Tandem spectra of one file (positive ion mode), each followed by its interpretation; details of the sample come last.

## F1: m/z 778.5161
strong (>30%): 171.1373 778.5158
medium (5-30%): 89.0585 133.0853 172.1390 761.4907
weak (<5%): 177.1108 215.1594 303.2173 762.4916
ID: [M+NH4]+ of C36H72O16, probably CCCCCCCC(=O)OCCOCCOCCOCCOCCOCCOCCOCCOCCOCCOCCOCCOCCOCCO. Estimated probability 0.72. Elutes at 304 s.
Candidates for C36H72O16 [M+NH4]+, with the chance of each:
- CCCCCCCC(=O)OCCOCCOCCOCCOCCOCCOCCOCCOCCOCCOCCOCCOCCOCCO, p=72%
- CCCCC(CC)C(=O)OCCOCCOCCOCCOCCOCCOCCOCCOCCOCCOCCOCCOCCOCCO, p=4%
- none of these, p=24%
Peak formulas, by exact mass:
- 89.0585 C4H9O2+
- 133.0853 C6H13O3+
- 171.1373 C10H19O2+
- 761.4907 C36H73O16+
- 778.5158 C36H76NO16+ (precursor)

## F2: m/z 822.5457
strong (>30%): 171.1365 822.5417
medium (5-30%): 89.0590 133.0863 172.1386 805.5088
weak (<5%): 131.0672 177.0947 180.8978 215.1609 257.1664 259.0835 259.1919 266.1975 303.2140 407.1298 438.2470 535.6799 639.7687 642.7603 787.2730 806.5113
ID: [M+NH4]+ of C38H76O17; best candidate, uncertain: CCCCCCCC(=O)OCCOCCOCCOCCOCCOCCOCCOCCOCCOCCOCCOCCOCCOCCOCCO. This scan alone may not settle the call. Estimated probability 0.69. Elutes at 305 s.
Candidates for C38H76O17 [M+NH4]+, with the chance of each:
- CCCCCCCC(=O)OCCOCCOCCOCCOCCOCCOCCOCCOCCOCCOCCOCCOCCOCCOCCO, p=69%
- CCCCC(CC)C(=O)OCCOCCOCCOCCOCCOCCOCCOCCOCCOCCOCCOCCOCCOCCOCCO, p=3%
- none of these, p=28%
Peak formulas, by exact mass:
- 89.0590 C4H9O2+
- 133.0863 C6H13O3+
- 171.1365 C10H19O2+
- 805.5088 C38H77O17+
- 822.5417 C38H80NO17+ (precursor)

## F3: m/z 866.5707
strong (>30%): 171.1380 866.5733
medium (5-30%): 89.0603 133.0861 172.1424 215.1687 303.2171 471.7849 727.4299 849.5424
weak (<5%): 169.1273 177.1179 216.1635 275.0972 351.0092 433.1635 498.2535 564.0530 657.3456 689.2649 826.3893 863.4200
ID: Low-mass fragments fit 171.1380 C10H19O2+, 133.0861 C6H13O3+, 89.0603 C4H9O2+. Often a marker: 133.0861 (polyethylene glycol unit); isomers are possible. Elutes at 305 s.

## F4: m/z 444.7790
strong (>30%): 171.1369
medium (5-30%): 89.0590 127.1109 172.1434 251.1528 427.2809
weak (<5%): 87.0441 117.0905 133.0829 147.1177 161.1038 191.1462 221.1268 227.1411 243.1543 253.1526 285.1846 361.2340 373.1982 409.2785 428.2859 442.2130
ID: Low-mass fragments fit 172.1434 C8H18N3O+, 89.0590 C4H9O2+. Elutes at 305 s.

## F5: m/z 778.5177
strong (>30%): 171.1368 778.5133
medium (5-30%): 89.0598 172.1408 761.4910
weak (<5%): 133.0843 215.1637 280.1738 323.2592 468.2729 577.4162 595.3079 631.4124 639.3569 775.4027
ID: [M+NH4]+ of C36H72O16; best candidate, uncertain: CCCCCCCC(=O)OCCOCCOCCOCCOCCOCCOCCOCCOCCOCCOCCOCCOCCOCCO. Estimated probability 0.70. Elutes at 305 s.
Candidates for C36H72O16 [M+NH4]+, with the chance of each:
- CCCCCCCC(=O)OCCOCCOCCOCCOCCOCCOCCOCCOCCOCCOCCOCCOCCOCCO, p=70%
- CCCCC(CC)C(=O)OCCOCCOCCOCCOCCOCCOCCOCCOCCOCCOCCOCCOCCOCCO, p=4%
- none of these, p=26%
Peak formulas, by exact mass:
- 89.0598 C4H9O2+
- 171.1368 C10H19O2+
- 761.4910 C36H73O16+
- 778.5133 C36H76NO16+ (precursor)

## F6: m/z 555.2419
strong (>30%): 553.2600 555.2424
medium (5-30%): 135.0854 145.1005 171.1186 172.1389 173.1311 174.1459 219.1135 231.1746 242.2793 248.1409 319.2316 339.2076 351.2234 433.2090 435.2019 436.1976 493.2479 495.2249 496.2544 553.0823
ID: Ion formula probably C25H40NaO12+. This scan alone may not settle the call. Elutes at 307 s.

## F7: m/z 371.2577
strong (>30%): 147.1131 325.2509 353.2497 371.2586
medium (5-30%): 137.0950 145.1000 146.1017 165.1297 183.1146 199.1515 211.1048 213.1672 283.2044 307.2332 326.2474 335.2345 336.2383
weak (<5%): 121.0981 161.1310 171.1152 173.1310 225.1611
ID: Composition C24H35O3+; not identified further. May be an in-source fragment. Elutes at 307 s.

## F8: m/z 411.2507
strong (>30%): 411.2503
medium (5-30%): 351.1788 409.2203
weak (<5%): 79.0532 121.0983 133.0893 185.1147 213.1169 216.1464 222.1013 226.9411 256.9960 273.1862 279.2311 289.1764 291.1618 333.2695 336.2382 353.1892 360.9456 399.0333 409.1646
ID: Ion formula probably C24H36NaO4+. This scan alone may not settle the call. Elutes at 308 s.

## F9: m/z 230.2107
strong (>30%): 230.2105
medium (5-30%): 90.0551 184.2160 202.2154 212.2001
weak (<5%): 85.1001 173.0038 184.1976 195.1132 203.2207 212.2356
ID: [M+H]+ of C13H27NO2; best candidate, uncertain: CCCCCCCCC(C)NC(C)C(=O)O. Estimated probability 0.57. Elutes at 309 s.
Candidates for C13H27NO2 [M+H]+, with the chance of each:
- CCCCCCCCC(C)NC(C)C(=O)O, p=57%
- none of these, p=43%
Peak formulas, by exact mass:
- 85.1001 C6H13+
- 90.0551 C3H8NO2+
- 202.2154 C12H28NO+
- 212.2001 C13H26NO+
- 230.2105 C13H28NO2+ (precursor)

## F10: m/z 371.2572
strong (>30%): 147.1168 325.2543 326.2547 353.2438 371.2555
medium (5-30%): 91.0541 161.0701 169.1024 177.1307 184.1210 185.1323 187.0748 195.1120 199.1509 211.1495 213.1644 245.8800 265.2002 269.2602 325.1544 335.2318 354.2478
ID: Composition C24H35O3+; not identified further. This scan alone may not settle the call. Elutes at 309 s.

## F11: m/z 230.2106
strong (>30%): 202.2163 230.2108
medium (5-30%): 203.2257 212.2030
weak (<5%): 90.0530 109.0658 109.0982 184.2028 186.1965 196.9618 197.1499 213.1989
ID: Likely formula C13H27NO2 ([M+H]+, ion C13H28NO2+). This scan alone may not settle the call. Estimated probability 0.78. Elutes at 309 s.
Candidates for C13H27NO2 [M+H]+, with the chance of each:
- CCCCCCCNCCCCCC(=O)O, p=13%
- none of these, p=87%
Peak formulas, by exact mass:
- 202.2163 C12H28NO+
- 230.2108 C13H28NO2+ (precursor)

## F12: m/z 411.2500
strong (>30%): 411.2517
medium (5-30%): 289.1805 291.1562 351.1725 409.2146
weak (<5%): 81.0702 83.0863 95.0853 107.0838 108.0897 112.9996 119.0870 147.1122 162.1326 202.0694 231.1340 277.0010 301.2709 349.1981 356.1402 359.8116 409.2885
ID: Ion formula probably C24H36NaO4+. Elutes at 309 s.

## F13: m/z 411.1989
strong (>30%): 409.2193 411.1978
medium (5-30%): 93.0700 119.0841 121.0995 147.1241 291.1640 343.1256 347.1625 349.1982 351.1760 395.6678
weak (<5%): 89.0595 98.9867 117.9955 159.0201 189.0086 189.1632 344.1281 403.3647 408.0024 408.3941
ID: Ion formula probably C19H32NaO8+. Elutes at 310 s.

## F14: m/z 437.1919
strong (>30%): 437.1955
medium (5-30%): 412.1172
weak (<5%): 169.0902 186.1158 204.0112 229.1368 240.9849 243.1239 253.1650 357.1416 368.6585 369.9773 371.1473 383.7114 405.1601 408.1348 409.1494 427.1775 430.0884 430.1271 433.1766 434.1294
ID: Ion formula probably C24H30NaO6+. This scan alone may not settle the call. Elutes at 310 s.

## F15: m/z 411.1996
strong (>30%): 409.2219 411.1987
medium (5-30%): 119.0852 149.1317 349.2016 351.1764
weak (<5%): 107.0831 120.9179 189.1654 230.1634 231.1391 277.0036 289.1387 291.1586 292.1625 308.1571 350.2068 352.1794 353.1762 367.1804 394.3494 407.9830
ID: Likely formula C19H32O8 ([M+Na]+, ion C19H32NaO8+). Elutes at 313 s.

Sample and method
Species: Homo sapiens
Acquired on: maXis
Preparation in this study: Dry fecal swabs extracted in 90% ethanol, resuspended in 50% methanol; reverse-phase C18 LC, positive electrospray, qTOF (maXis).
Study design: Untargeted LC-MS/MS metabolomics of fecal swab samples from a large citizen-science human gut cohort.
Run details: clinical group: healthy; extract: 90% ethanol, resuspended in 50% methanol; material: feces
Project: AmericanGut3K dataset
